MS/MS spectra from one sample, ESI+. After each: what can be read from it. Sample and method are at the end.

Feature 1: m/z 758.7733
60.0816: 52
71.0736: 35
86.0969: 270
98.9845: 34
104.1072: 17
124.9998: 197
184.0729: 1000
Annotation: Small ions: 86.0969 C5H12N+, 60.0816 C3H10N+. No formula scored well. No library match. The spectrum may be mixed. Eluted at 431 s. Collision energy 40.

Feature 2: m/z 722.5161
55.0551: 74 <C4H7+>
60.0814: 122 <C3H10N+>
67.0549: 241 <C5H7+>
69.0706: 80 <C5H9+>
79.0547: 296 <C6H7+>
81.0702: 245 <C6H9+>
86.0970: 269 <C5H12N+>
91.0545: 272 <C7H7+>
93.0702: 202 <C7H9+>
95.0859: 108 <C7H11+>
105.0703: 136 <C8H9+>
107.0859: 88 <C8H11+>
114.9792: 74
119.0852: 133 <C9H11+>
121.1010: 87 <C9H13+>
124.9998: 215 <C2H6O4P+>
129.0546: 95 <C6H9O3+>
129.0689: 75
131.0857: 139 <C10H11+>
145.1009: 102 <C11H13+>
177.0236: 63
184.0728: 1000
185.0763: 260
186.0775: 119
224.0235: 68
266.2842: 119 <C18H36N+>
359.2566: 719
359.3292: 65
364.2603: 259 <C18H39NO4P+>
651.3701: 70
685.5203: 105
Annotation: Tentative composition C41H73NO7P+. Class: Glycerophospholipids. Eluted at 433 s. Collision energy 40.

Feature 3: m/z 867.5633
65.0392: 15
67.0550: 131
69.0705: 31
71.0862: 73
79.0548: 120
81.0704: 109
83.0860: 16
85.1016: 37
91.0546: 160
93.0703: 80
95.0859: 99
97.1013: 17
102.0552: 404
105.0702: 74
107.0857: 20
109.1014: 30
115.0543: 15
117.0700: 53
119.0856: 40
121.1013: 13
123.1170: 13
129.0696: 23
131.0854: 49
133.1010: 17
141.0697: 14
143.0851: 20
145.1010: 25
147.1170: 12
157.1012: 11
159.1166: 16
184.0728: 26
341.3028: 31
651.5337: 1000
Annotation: Small ions: 117.0700 C9H9+, 105.0702 C8H9+, 102.0552 C4H8NO2+, 95.0859 C7H11+, 93.0703 C7H9+, 91.0546 C7H7+, 81.0704 C6H9+, 79.0548 C6H7+, 71.0862 C5H11+, 67.0550 C5H7+. Possible markers: 91.0546 (benzyl or tropylium). No formula scored well. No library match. The spectrum may be mixed. Eluted at 436 s. Collision energy 40.

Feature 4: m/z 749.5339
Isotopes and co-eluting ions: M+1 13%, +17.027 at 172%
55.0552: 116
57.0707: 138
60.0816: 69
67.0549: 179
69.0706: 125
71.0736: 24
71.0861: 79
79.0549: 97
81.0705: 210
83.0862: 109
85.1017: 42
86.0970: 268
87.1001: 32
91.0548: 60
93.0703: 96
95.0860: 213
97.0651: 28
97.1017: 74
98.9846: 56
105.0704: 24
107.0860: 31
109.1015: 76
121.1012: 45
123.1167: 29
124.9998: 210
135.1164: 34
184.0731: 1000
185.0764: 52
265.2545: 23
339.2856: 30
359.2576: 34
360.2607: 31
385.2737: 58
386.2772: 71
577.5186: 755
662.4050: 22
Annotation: Small ions: 109.1015 C8H13+, 97.1017 C7H13+, 95.0860 C7H11+, 93.0703 C7H9+, 91.0548 C7H7+, 86.0970 C5H12N+, 83.0862 C6H11+, 81.0705 C6H9+, 79.0549 C6H7+, 71.0861 C5H11+, 69.0706 C5H9+, 67.0549 C5H7+, 60.0816 C3H10N+, 57.0707 C4H9+, 55.0552 C4H7+. No formula scored well. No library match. Eluted at 438 s. Collision energy 40.

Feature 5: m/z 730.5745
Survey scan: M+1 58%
60.0816: 50 <C3H10N+>
71.0735: 30
86.0970: 265 <C5H12N+>
98.9844: 37
104.1071: 18
124.9999: 188 <C2H6O4P+>
184.0730: 1000
185.0768: 10
730.5709: 31 <C41H81NO7P+ (precursor)>
Annotation: Ion formula C41H81NO7P+; adduct and structure open. Class: Glycerophospholipids. A better scan would help confirm this. Eluted at 438 s. Collision energy 40.

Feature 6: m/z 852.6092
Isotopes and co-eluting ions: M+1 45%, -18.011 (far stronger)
60.0816: 45 <C3H10N+>
67.0548: 26
71.0736: 36
71.0862: 12
79.0548: 24
81.0704: 15
86.0970: 278 <C5H12N+>
91.0544: 32
93.0702: 18
95.0859: 17
98.9845: 37
102.0551: 88 <C4H8NO2+>
103.0591: 13
104.1071: 13
117.0703: 13
124.9998: 188 <C2H6O4P+>
129.0701: 11
131.0848: 11
184.0730: 1000
614.9106: 10
652.5367: 27
653.5396: 107
667.5529: 23
852.6030: 38
Annotation: Likely the lipid PC 40:5;O (C48H86NO9P, [M+H]+). Eluted at 441 s. Collision energy 40.

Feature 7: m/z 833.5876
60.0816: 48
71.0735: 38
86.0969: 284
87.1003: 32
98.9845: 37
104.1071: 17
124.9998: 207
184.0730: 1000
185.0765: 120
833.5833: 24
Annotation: Likely the lipid PC 40:7 (C48H82NO8P, [M+H]+). The selected precursor is its M+1 isotope peak. Eluted at 442 s. Collision energy 40.

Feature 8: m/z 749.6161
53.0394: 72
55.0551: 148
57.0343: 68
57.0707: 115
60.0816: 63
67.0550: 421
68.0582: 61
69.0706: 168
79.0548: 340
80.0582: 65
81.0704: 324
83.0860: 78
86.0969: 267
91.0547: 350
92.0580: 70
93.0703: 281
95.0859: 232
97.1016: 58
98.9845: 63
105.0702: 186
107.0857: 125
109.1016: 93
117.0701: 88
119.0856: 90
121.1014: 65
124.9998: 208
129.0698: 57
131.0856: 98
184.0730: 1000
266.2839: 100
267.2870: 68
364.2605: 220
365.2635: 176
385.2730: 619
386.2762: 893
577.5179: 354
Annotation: Small ions: 131.0856 C10H11+, 129.0698 C10H9+, 121.1014 C9H13+, 119.0856 C9H11+, 117.0701 C9H9+, 109.1016 C8H13+, 107.0857 C8H11+, 105.0702 C8H9+, 97.1016 C7H13+, 95.0859 C7H11+, 93.0703 C7H9+, 91.0547 C7H7+, 86.0969 C5H12N+, 83.0860 C6H11+, 81.0704 C6H9+, 79.0548 C6H7+, 69.0706 C5H9+, 67.0550 C5H7+, 60.0816 C3H10N+, 57.0707 C4H9+, 57.0343 C3H5O+, 55.0551 C4H7+, 53.0394 C4H5+. Possible markers: 91.0547 (benzyl or tropylium). Formula candidates: C41H86N2O7P+ 0.26. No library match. The spectrum may be mixed. Eluted at 444 s. Collision energy 40.

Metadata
Source: Mus musculus
Mass spectrometer: Thermo Q Exactive Plus Orbitrap
Study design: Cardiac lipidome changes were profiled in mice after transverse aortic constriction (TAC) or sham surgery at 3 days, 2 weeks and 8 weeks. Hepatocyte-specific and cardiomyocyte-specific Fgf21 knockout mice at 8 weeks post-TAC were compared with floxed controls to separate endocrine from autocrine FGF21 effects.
Run details: material: heart; time: 2 weeks post-surgery; method: positive ion mode, reversed phase C18; treatment: transverse aortic constriction; genotype: Fgf21 floxed control (wild type)
Project: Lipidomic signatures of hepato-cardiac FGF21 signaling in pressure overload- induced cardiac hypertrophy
